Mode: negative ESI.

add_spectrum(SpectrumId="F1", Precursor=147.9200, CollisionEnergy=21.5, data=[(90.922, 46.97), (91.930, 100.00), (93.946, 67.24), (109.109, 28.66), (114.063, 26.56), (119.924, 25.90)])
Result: Likely inorganic or metal-containing ion. RT = 2445 s

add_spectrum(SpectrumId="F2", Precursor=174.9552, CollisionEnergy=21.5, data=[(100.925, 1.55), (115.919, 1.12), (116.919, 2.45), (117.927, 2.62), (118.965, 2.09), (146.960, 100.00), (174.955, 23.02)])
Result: Likely inorganic or metal-containing ion. RT = 2450 s

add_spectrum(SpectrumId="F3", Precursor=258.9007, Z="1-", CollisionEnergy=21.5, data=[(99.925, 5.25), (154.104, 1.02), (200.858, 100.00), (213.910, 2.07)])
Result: Likely inorganic or metal-containing ion. This scan alone may not settle the call. RT = 2443 s

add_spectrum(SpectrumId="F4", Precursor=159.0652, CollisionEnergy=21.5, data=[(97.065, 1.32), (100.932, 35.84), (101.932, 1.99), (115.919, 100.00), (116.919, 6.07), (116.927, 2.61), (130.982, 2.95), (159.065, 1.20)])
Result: Likely inorganic or metal-containing ion. The spectrum may be mixed. RT = 2450 s

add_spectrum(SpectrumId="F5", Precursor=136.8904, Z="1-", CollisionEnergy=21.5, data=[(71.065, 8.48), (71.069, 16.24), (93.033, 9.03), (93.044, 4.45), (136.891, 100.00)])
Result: Likely inorganic or metal-containing ion. This scan alone may not settle the call. RT = 2450 s

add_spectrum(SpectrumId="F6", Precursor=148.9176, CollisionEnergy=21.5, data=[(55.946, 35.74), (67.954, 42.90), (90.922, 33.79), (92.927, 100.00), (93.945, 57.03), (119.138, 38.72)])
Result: Likely inorganic or metal-containing ion. RT = 2446 s

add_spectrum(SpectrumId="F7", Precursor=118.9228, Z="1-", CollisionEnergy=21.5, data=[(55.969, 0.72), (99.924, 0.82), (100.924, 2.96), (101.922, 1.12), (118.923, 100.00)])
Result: Likely inorganic or metal-containing ion. RT = 2444 s

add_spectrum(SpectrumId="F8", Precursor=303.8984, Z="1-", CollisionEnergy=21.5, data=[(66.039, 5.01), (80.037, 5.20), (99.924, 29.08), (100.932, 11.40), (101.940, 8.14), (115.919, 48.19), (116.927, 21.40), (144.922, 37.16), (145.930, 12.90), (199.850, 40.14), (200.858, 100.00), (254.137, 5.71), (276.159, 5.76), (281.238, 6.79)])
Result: Likely inorganic or metal-containing ion. RT = 2455 s

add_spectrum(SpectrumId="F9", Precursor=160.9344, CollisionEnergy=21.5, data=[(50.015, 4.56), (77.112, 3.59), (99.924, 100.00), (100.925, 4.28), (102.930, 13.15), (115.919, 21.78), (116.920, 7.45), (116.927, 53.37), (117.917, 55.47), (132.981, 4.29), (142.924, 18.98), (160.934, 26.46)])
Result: Likely inorganic or metal-containing ion. The spectrum may be mixed. RT = 2447 s

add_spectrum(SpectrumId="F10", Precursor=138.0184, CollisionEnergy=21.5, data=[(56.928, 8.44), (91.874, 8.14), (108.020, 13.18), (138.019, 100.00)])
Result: Likely inorganic or metal-containing ion. This scan alone may not settle the call. RT = 2447 s

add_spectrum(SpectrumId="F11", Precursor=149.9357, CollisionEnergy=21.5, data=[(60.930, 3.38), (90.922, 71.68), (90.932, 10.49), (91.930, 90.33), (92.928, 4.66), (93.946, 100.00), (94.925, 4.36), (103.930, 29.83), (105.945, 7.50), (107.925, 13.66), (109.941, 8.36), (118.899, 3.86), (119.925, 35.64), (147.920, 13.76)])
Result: Likely inorganic or metal-containing ion. RT = 2451 s

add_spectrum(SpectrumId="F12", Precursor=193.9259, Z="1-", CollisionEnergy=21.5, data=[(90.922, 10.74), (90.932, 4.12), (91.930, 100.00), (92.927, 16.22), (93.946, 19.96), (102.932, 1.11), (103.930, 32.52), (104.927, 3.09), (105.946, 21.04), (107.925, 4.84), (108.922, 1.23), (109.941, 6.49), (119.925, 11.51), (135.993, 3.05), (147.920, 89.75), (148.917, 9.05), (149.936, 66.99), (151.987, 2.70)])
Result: Likely inorganic or metal-containing ion. RT = 2444 s

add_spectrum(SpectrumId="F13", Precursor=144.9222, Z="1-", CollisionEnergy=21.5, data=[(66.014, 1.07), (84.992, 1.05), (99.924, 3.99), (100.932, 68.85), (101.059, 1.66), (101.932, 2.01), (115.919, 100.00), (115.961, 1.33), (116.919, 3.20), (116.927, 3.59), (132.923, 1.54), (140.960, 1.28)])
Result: Likely inorganic or metal-containing ion. RT = 2451 s

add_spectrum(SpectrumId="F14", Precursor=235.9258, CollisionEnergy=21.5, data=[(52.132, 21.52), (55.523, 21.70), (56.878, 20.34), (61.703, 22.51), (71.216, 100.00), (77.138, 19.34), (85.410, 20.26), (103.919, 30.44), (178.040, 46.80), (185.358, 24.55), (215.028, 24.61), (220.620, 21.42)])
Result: Likely inorganic or metal-containing ion. This scan alone may not settle the call. RT = 2453 s

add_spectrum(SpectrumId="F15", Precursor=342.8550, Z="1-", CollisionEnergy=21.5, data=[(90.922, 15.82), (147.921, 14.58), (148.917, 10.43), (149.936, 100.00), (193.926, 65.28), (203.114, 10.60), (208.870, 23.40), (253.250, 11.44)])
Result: Likely inorganic or metal-containing ion. RT = 2446 s

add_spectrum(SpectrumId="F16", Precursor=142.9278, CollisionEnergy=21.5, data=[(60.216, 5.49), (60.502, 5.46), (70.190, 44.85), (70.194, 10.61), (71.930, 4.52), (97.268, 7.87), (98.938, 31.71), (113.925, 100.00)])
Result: Likely inorganic or metal-containing ion. This scan alone may not settle the call. RT = 2453 s

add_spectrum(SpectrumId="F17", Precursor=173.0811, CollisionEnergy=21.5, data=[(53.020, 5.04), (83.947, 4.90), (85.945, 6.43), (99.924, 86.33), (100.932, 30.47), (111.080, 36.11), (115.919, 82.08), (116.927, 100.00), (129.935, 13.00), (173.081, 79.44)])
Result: Likely inorganic or metal-containing ion. RT = 2444 s

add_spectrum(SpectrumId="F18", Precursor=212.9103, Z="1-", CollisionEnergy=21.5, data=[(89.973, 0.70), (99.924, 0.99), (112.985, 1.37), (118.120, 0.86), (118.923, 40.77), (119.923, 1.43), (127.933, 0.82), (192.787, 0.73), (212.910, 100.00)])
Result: Likely inorganic or metal-containing ion. RT = 2453 s

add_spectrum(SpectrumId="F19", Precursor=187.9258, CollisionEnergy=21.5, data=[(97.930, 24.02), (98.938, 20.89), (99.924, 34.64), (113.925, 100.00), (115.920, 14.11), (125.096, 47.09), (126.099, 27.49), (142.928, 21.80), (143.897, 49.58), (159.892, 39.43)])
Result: Likely inorganic or metal-containing ion. RT = 2450 s

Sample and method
Organism: Solanum lycopersicum
MS platform: Thermo Q Exactive Plus Orbitrap
Treatment: control (no waterlogging)
Strain: Moneymaker
Extract: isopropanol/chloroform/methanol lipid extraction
Material: roots
Method: C30 reversed phase, negative mode
Sample: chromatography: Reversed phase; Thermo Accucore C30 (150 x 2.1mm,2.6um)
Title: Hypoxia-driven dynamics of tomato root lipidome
